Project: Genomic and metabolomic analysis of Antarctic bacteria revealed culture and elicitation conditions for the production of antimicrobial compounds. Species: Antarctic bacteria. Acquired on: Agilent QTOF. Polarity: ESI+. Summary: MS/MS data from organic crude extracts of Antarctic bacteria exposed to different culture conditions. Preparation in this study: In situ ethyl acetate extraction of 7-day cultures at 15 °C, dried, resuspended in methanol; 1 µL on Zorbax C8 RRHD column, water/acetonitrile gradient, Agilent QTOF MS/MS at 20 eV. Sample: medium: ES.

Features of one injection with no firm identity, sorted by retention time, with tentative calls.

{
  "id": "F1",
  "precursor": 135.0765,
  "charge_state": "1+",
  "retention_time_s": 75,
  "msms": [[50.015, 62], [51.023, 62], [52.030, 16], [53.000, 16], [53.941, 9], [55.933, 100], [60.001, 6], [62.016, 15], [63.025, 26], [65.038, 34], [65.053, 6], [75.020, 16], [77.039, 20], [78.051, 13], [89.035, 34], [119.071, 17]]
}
Mass differences fit C2H6O to 89.035.

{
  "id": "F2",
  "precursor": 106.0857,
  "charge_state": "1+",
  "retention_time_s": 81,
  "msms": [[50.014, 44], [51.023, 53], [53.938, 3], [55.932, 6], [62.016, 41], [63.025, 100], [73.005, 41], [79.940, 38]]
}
Best ion formula, uncertain: C4H12NO2+. Much of the strong signal is not assigned to this ion.

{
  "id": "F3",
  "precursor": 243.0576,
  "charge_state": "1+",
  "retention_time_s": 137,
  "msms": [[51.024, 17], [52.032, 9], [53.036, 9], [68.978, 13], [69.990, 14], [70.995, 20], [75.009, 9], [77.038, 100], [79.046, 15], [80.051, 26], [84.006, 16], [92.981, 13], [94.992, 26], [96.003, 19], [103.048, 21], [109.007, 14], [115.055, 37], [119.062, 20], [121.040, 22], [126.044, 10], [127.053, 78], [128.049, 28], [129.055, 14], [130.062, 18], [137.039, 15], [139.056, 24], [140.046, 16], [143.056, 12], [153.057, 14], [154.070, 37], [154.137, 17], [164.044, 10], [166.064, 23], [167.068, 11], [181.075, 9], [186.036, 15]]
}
Fragments with one fitting formula: 128.049 C9H6N+, 103.048 C3H7N2O2+, 80.051 C5H6N+, 51.024 C4H3+.

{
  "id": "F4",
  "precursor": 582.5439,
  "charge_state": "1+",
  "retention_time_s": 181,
  "msms": [[55.054, 92, "C4H7+"], [56.058, 9], [57.070, 100, "C4H9+"], [58.065, 18, "C3H8N+"], [67.055, 6, "C5H7+"], [68.051, 4], [69.069, 94, "C5H9+"], [70.065, 87, "C4H8N+"], [71.085, 24, "C5H11+"], [72.086, 17], [73.029, 6, "C3H5O2+"], [73.064, 5, "C4H9O+"], [79.051, 5], [81.069, 15, "C6H9+"], [83.051, 4], [83.085, 42, "C6H11+"], [84.088, 4], [85.085, 4], [85.099, 4], [86.095, 10, "C5H12N+"], [88.076, 35, "C4H10NO+"], [89.057, 4], [93.069, 7, "C7H9+"], [95.084, 7, "C7H11+"], [97.100, 5, "C7H13+"], [99.040, 4], [102.092, 10, "C5H12NO+"], [103.094, 4], [109.100, 11, "C8H13+"], [117.065, 4], [146.116, 6, "C7H16NO2+"], [196.079, 4], [212.240, 5], [256.267, 7], [285.128, 4], [526.400, 6]]
}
Best ion formula, uncertain: C36H72NO4+.
